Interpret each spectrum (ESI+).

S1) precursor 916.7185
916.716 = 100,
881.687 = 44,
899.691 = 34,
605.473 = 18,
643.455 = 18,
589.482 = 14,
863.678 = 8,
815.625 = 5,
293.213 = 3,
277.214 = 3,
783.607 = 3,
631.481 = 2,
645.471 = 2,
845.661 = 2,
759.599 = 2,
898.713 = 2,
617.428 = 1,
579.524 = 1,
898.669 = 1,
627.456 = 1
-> Best ion formula, uncertain: C55H98NO9+. Retention 7.4 min.
Peak formulas, by exact mass: 293.213 C18H29O3+ | 589.482 C37H65O5+ | 605.473 C37H65O6+ | 631.481 C35H67O9+ | 643.455 C39H63O7+ | 645.471 C39H65O7+ | 863.678 C55H91O7+ | 881.687 C55H93O8+ | 899.691 C55H95O9+ | 916.716 C55H98NO9+ precursor

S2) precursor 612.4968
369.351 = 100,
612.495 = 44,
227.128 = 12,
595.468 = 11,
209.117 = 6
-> Best ion formula, uncertain: C39H66NO4+. Class: Steroids and steroid derivatives. Retention 7.4 min.
Peak formulas, by exact mass: 209.117 C12H17O3+ | 227.128 C12H19O4+ | 369.351 C27H45+ | 595.468 C39H63O4+ | 612.495 C39H66NO4+ precursor

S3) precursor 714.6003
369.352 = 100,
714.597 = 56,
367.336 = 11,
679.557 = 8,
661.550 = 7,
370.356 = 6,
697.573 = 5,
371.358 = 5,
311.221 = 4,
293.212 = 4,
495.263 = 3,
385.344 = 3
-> Tentatively the lipid CE 18:2;O3 (C45H76O5, [M+NH4]+). Retention 7.6 min.
Peak formulas, by exact mass: 311.221 C18H31O4+ | 367.336 C27H43+ | 369.352 C27H45+ | 697.573 C45H77O5+ | 714.597 C45H80NO5+ precursor

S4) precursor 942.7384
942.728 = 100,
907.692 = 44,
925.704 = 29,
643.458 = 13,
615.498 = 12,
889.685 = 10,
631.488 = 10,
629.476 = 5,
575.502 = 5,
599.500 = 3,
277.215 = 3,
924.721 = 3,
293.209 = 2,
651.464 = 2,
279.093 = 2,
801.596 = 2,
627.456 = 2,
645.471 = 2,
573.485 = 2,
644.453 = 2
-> Best ion formula, uncertain: C55H101NNaO9+. This ion alone may not settle the call. Retention 7.6 min.
Peak formulas, by exact mass: 627.456 C37H64NaO6+ | 631.488 C37H68NaO6+ | 643.458 C37H64NaO7+ | 924.721 C55H99NNaO8+ | 925.704 C55H98NaO9+ | 942.728 C55H101NNaO9+ precursor

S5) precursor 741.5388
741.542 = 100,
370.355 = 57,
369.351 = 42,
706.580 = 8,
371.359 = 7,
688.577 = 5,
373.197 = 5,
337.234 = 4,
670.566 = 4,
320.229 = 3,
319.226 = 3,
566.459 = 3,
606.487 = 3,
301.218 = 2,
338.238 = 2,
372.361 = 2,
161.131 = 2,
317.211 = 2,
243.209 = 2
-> Likely formula C47H74O5 ([M+Na]+, ion C47H74NaO5+). Class: Steroids and steroid derivatives. This ion alone may not settle the call. Retention 7.7 min.
Peak formulas, by exact mass: 301.218 C20H29O2+ | 337.234 C18H34NaO4+ | 741.542 C47H74NaO5+ precursor

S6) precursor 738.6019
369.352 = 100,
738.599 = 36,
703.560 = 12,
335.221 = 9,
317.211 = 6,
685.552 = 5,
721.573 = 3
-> [M+NH4]+ of C47H76O5; a weak lead is CCCCCC(O)C=CC1C(O)CC(=O)C1CC=CCCCC(=O)OC1CCC2(C)C(=CCC3C2CCC2(C)C(C(C)CCCC(C)C)CCC32)C1 or something close to it. Class: Steroids and steroid derivatives. Retention 7.9 min.
Ranked candidates for C47H76O5 [M+NH4]+: CCCCCC(O)C=CC1C(O)CC(=O)C1CC=CCCCC(=O)OC1CCC2(C)C(=CCC3C2CCC2(C)C(C(C)CCCC(C)C)CCC32)C1 (0.30) | not listed (0.70)
Peak formulas, by exact mass: 317.211 C20H29O3+ | 335.221 C20H31O4+ | 369.352 C27H45+ | 685.552 C47H73O3+ | 738.599 C47H80NO5+ precursor

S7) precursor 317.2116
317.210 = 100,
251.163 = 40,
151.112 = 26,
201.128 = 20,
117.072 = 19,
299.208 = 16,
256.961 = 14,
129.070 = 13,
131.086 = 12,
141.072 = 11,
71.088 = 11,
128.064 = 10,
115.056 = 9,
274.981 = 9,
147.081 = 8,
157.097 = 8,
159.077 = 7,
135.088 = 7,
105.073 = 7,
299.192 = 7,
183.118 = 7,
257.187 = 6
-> Best ion formula, uncertain: C20H29O3+. Retention 8.1 min.

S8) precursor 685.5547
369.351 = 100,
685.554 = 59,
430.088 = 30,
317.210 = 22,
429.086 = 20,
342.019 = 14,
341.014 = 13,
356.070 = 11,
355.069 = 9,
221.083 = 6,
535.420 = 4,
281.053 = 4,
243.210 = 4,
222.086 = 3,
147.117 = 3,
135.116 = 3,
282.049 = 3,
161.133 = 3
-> Best ion formula, uncertain: C47H73O3+. This ion alone may not settle the call. Retention 8.1 min.
Peak formulas, by exact mass: 317.210 C20H29O3+ | 369.351 C27H45+ | 535.420 C36H55O3+ | 685.554 C47H73O3+ precursor

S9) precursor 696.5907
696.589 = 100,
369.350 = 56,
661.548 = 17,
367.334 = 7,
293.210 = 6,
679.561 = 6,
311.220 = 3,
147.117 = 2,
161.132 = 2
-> Likely formula C45H74O4 ([M+NH4]+, ion C45H78NO4+). Retention 8.1 min.
Peak formulas, by exact mass: 293.210 C18H29O3+ | 311.220 C18H31O4+ | 367.334 C27H43+ | 369.350 C27H45+ | 696.589 C45H78NO4+ precursor

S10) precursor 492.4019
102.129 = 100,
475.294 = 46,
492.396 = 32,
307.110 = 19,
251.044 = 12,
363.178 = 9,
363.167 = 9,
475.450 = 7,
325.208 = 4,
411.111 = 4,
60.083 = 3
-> Best ion formula, uncertain: C30H54NO4+. A better scan would help confirm this. Retention 8.5 min.

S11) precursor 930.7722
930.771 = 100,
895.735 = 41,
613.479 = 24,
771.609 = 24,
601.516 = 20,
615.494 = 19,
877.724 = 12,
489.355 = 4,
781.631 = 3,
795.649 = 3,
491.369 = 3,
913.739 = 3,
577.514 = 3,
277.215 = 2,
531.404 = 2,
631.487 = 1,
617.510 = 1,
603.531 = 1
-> Likely formula C57H100O8 ([M+NH4]+, ion C57H104NO8+). Class: Glycerolipids. Retention 8.6 min.
Peak formulas, by exact mass: 277.215 C18H29O2+ | 601.516 C39H69O4+ | 613.479 C39H65O5+ | 615.494 C39H67O5+ | 771.609 C48H83O7+ | 877.724 C57H97O6+ | 895.735 C57H99O7+ | 930.771 C57H104NO8+ precursor

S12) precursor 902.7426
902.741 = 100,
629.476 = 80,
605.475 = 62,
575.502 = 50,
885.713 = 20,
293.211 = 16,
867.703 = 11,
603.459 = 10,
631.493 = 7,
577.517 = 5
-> Best ion formula, uncertain: C55H100NO8+. Retention 8.8 min.
Peak formulas, by exact mass: 293.211 C18H29O3+ | 575.502 C37H67O4+ | 577.517 C37H69O4+ | 603.459 C37H63O6+ | 605.475 C37H65O6+ | 629.476 C39H65O6+ | 631.493 C39H67O6+ | 867.703 C55H95O7+ | 885.713 C55H97O8+ | 902.741 C55H100NO8+ precursor

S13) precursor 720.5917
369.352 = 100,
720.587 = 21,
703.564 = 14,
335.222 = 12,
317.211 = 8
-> Tentatively CCCCCC(O)C=CC1C(=O)C=CC1CC=CCCCC(=O)OC1CCC2(C)C(=CCC3C2CCC2(C)C(C(C)CCCC(C)C)CCC32)C1 (C47H74O4, [M+NH4]+). Class: Steroids and steroid derivatives. Retention 8.8 min.
Ranked candidates for C47H74O4 [M+NH4]+: CCCCCC(O)C=CC1C(=O)C=CC1CC=CCCCC(=O)OC1CCC2(C)C(=CCC3C2CCC2(C)C(C(C)CCCC(C)C)CCC32)C1 (0.62) | not listed (0.38)
Peak formulas, by exact mass: 317.211 C20H29O3+ | 335.222 C20H31O4+ | 369.352 C27H45+ | 703.564 C47H75O4+ | 720.587 C47H78NO4+ precursor

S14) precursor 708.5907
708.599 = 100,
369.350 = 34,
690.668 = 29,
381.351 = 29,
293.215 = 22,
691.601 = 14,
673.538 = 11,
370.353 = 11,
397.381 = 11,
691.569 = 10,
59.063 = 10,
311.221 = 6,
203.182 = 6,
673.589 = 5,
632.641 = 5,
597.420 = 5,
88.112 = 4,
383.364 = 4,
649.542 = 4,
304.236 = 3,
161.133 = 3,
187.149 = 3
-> Losses from the precursor: NH3 to 691.569. Low-mass fragments fit 161.133 C12H17+, 88.112 C5H14N+. Retention 8.8 min.

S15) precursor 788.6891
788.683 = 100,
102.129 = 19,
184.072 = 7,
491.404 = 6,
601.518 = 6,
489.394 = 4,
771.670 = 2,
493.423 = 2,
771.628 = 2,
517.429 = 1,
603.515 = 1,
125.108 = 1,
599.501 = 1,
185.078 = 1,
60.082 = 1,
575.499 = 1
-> Losses from the precursor: NH3 to 771.670. Low-mass fragments fit 125.108 C7H13N2+, 102.129 C6H16N+. Retention 9.5 min.

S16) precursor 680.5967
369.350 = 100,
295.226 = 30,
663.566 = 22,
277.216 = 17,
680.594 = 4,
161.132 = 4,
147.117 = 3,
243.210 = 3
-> [M+NH4]+ of C45H74O3; a weak lead is CCCc1oc(CCCCCCCCC(=O)OC2CCC3(C)C(=CCC4C3CCC3(C)C(C(C)CCCC(C)C)CCC43)C2)c(C)c1C or something close to it. Class: Steroids and steroid derivatives. Retention 9.5 min.
Ranked candidates for C45H74O3 [M+NH4]+: CCCCCc1oc(CCCCCCC(=O)OC2CCC3(C)C(=CCC4C3CCC3(C)C(C(C)CCCC(C)C)CCC43)C2)c(C)c1C (0.14) | CCCc1oc(CCCCCCCCC(=O)OC2CCC3(C)C(=CCC4C3CCC3(C)C(C(C)CCCC(C)C)CCC43)C2)c(C)c1C (0.10) | not listed (0.76)
Peak formulas, by exact mass: 277.216 C18H29O2+ | 295.226 C18H31O3+ | 369.350 C27H45+ | 663.566 C45H75O3+ | 680.594 C45H78NO3+ precursor

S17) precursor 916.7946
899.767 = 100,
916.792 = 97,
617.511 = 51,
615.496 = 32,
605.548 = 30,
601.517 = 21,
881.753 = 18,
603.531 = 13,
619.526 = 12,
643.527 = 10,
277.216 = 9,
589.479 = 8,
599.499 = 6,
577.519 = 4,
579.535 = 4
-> Best ion formula, uncertain: C57H106NO7+. Retention 9.7 min.
Peak formulas, by exact mass: 277.216 C18H29O2+ | 577.519 C37H69O4+ | 589.479 C37H65O5+ | 599.499 C39H67O4+ | 601.517 C39H69O4+ | 603.531 C39H71O4+ | 605.548 C39H73O4+ | 615.496 C39H67O5+ | 617.511 C39H69O5+ | 619.526 C39H71O5+ | 643.527 C41H71O5+ | 881.753 C57H101O6+ | 899.767 C57H103O7+ | 916.792 C57H106NO7+ precursor

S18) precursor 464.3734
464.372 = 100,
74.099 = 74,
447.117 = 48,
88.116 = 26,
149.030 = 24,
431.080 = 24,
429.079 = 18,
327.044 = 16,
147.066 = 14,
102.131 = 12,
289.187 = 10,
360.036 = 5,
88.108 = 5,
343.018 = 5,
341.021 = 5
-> The ion is C28H50NO4+. A better scan would help confirm this. Some main peaks are unassigned, so the spectrum may be mixed. Retention 11.3 min.

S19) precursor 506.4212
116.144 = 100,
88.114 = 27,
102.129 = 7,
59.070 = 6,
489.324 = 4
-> Ranked ion formulas (unconfirmed): C31H56NO4+ 0.27. Low-mass fragments fit 116.144 C7H18N+, 102.129 C6H16N+. Retention 11.4 min.

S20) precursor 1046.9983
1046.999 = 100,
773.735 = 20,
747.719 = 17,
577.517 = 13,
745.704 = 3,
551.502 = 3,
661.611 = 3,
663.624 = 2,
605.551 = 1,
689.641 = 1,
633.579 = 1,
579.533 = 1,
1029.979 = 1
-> Likely formula C67H128O6 ([M+NH4]+, ion C67H132NO6+). Retention 12.7 min.
Peak formulas, by exact mass: 577.517 C37H69O4+ | 579.533 C37H71O4+ | 605.551 C39H73O4+ | 633.579 C41H77O4+ | 661.611 C43H81O4+ | 663.624 C43H83O4+ | 689.641 C45H85O4+ | 745.704 C49H93O4+ | 747.719 C49H95O4+ | 773.735 C51H97O4+ | 1046.999 C67H132NO6+ precursor

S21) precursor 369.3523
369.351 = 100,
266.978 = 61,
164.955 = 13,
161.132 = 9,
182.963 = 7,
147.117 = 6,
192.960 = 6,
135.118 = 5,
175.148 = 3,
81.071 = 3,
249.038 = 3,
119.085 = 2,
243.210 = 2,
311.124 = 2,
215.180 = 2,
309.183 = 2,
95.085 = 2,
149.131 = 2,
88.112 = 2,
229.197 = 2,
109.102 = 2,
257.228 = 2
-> Best ion formula, uncertain: C27H45+. The call may need more than this one scan. Retention 15.1 min.

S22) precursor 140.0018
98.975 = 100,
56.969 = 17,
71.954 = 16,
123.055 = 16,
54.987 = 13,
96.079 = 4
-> Likely inorganic or metal-containing ion. Retention 18.0 min.

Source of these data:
Source: Rattus norvegicus
Feeding state: Fed
Treatment: caloric restriction 40%
Method: reversed phase LC-QTOF
Genotype: high capacity runner
Time: 52 weeks of diet
Material: plasma
Project: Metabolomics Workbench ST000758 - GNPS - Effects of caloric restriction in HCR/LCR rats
